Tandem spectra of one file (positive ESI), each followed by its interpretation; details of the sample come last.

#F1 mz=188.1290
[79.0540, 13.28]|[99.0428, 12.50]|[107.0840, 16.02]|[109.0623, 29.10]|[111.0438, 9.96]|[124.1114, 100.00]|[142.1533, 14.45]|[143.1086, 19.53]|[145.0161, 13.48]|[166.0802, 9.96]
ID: Best ion formula, uncertain: C9H18NO3+. RT = 3.1 min

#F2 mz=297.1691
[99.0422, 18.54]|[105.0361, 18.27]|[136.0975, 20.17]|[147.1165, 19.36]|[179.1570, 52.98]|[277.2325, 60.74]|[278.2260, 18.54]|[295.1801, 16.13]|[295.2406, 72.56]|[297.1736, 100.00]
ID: Fragments with one fitting formula: 136.0975 C5H14NO3+. Formula: undetermined. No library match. RT = 3.3 min

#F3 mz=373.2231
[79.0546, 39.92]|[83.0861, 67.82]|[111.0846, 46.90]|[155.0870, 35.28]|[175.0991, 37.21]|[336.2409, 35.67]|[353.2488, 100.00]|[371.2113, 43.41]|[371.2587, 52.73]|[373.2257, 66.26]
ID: Fragments with one fitting formula: 83.0861 C6H11+, 79.0546 C6H7+. Formula: undetermined. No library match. RT = 3.4 min

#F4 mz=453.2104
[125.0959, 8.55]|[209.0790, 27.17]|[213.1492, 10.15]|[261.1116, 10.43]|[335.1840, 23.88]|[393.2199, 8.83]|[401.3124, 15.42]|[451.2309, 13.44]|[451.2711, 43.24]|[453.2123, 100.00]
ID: Formula: undetermined. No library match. RT = 3.5 min

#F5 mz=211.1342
[81.0338, 22.30] [C5H5O+]|[81.0703, 8.69] [C6H9+]|[93.0675, 8.10]|[105.0337, 61.87] [C7H5O+]|[105.0707, 8.92] [C8H9+]|[149.0614, 100.00]|[150.0599, 9.04]|[187.0256, 8.69]|[193.0796, 8.22]|[193.1230, 33.57] [C12H17O2+ loss of H2O]
ID: The ion is C12H19O3+. This scan alone may not settle the call. RT = 3.8 min

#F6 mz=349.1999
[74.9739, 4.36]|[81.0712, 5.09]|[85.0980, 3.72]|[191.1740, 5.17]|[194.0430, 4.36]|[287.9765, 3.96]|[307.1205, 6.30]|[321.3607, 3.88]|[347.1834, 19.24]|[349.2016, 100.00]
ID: The ion is C18H30NaO5+. Another ion of the same compound would help confirm this. RT = 4.1 min

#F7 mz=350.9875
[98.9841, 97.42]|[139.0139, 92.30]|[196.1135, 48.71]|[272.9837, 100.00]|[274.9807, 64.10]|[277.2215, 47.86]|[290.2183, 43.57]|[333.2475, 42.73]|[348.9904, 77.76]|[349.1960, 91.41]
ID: Fragments with one fitting formula: 139.0139 C5H3N2O3+. Formula: undetermined. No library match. RT = 4.3 min

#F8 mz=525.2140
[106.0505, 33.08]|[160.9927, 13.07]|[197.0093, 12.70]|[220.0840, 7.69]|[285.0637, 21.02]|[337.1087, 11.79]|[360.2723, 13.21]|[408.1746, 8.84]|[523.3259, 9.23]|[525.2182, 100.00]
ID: Fragments with one fitting formula: 106.0505 C3H8NO3+. Formula: undetermined. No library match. RT = 4.8 min

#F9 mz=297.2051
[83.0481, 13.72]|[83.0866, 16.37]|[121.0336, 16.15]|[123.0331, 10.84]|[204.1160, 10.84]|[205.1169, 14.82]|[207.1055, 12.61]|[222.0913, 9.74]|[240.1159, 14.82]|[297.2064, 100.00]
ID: The ion is C15H30NaO4+. Another ion of the same compound would help confirm this. RT = 5.0 min

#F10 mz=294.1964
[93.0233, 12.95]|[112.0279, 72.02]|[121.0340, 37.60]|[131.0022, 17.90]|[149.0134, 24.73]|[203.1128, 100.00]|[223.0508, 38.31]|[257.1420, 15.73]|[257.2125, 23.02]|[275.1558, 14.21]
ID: Formula: undetermined. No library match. RT = 5.1 min

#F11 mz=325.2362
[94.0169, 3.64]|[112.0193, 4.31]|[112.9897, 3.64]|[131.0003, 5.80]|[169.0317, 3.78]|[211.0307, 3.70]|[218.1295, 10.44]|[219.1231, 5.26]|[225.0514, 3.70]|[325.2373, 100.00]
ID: The ion is C17H34NaO4+. Another ion of the same compound would help confirm this. RT = 5.8 min

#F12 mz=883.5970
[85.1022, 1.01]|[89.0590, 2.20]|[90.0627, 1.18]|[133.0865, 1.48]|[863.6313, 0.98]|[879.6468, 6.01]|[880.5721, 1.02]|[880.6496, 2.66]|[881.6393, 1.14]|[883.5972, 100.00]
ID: Best ion formula, uncertain: C43H88NaO16+. Another ion of the same compound would help confirm this. RT = 5.9 min

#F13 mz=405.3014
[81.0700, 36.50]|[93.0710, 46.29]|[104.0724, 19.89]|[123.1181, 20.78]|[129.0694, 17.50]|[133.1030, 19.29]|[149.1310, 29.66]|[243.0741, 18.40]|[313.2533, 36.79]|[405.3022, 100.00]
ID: The ion is C25H41O4+. RT = 6.4 min

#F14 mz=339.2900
[81.0701, 9.45] [C6H9+]|[83.0853, 11.80] [C6H11+]|[95.0854, 6.45] [C7H11+]|[97.0643, 5.21] [C6H9O+]|[97.1018, 13.04] [C7H13+]|[111.1170, 5.30] [C8H15+]|[121.1005, 10.74]|[135.1179, 9.12] [C10H15+]|[337.1038, 30.47]|[339.2907, 100.00] [C21H39O3+ precursor]
ID: Best ion formula, uncertain: C21H39O3+. RT = 6.8 min

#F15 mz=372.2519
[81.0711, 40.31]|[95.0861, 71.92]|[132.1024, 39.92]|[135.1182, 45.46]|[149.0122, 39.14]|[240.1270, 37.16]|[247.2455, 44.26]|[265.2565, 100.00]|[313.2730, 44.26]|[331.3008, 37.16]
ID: Fragments with one fitting formula: 132.1024 C6H14NO2+, 95.0861 C7H11+. Formula: undetermined. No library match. RT = 6.8 min

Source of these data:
Source: Homo sapiens
Mass spectrometer: maXis
This injection: cesarean delivery: Yes; treatment: antibiotic use: <1 month; material: stool; clinical group: rotavirus vaccine responder; extract: 90% ethanol
Study: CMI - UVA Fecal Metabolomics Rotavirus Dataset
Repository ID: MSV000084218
